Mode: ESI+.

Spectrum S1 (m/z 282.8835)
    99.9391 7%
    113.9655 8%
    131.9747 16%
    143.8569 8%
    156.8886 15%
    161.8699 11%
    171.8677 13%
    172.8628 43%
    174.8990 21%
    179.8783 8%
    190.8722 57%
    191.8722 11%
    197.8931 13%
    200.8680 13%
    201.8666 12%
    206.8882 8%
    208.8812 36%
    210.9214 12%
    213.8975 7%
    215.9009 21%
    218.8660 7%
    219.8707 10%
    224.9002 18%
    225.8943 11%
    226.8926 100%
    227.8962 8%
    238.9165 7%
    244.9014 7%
Likely inorganic or metal-containing ion. Eluted at 12.4 min.

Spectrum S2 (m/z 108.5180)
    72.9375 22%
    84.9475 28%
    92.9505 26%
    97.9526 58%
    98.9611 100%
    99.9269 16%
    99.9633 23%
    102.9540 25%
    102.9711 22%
Likely inorganic or metal-containing ion. Eluted at 12.2 min.

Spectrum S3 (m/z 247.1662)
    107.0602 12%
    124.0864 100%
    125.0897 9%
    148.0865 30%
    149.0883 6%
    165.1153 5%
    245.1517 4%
Tentative composition C12H19N6+. Eluted at 12.2 min.
Peak formulas, by exact mass: 107.0602 = C6H7N2+ | 124.0864 = C6H10N3+ | 148.0865 = C8H10N3+ (C4H9N3 lost)

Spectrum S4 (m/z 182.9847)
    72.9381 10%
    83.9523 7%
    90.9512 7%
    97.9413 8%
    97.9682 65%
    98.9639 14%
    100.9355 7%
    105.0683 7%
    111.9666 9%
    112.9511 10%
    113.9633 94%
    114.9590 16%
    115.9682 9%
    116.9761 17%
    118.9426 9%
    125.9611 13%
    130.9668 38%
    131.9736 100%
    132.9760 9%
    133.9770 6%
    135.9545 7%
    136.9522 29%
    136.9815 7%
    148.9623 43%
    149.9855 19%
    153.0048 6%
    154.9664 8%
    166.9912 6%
Likely inorganic or metal-containing ion. Eluted at 12.4 min.

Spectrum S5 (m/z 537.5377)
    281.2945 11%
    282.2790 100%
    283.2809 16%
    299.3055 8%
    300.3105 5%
Tentatively N-[2-(hexadecanoylamino)ethyl]hexadecanamide, CCCCCCCCCCCCCCCC(=O)NCCNC(=O)CCCCCCCCCCCCCCC or a related isomer (C34H68N2O2, [M+H]+). Class: Fatty Acyls. Eluted at 11.2 min.
Candidates for C34H68N2O2 [M+H]+, with the chance of each: N-[2-(hexadecanoylamino)ethyl]hexadecanamide, CCCCCCCCCCCCCCCC(=O)NCCNC(=O)CCCCCCCCCCCCCCC 67% | none of these 33%
Peak formulas, by exact mass: 281.2945 = C18H37N2+ | 282.2790 = C18H36NO+ | 299.3055 = C18H39N2O+

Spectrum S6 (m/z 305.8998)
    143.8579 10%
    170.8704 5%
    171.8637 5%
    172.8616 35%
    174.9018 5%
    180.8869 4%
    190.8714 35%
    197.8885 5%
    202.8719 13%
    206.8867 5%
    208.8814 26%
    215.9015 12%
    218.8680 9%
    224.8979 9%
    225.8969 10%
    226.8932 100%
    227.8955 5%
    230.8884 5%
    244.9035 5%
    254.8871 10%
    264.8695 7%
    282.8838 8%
Likely inorganic or metal-containing ion. Eluted at 12.3 min.

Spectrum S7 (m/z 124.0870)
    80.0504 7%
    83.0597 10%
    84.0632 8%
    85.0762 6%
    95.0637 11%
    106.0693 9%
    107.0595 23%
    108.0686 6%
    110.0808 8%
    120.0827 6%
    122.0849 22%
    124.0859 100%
Ion formula C6H10N3+; adduct and structure open. Eluted at 12.2 min.

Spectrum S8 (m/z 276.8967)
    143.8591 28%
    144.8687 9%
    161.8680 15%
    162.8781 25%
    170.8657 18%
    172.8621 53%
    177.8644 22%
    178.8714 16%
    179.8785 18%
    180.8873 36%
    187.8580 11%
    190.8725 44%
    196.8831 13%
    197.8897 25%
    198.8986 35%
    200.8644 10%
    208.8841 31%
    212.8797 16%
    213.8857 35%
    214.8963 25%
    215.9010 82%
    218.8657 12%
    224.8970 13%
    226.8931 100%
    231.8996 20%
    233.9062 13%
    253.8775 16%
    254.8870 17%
Likely inorganic or metal-containing ion. Eluted at 12.4 min.

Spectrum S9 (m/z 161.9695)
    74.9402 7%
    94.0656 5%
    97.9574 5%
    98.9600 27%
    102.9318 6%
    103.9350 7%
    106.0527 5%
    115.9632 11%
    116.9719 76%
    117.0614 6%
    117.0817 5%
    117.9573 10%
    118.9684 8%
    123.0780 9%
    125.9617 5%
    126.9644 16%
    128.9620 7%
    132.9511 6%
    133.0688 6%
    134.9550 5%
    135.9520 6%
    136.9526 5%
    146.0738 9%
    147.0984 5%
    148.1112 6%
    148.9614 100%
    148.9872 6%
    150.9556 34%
Likely inorganic or metal-containing ion. Eluted at 12.2 min.

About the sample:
Source: Homo sapiens
Mass spectrometer: maXis
Study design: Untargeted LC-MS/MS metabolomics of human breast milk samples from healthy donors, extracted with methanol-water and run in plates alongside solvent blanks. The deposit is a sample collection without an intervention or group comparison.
Run details: clinical group: healthy; method: positive ESI, C18 RP-UPLC, maXis Impact, 10 uL injection; extract: methanol-water (4:1); material: breast milk
Accession: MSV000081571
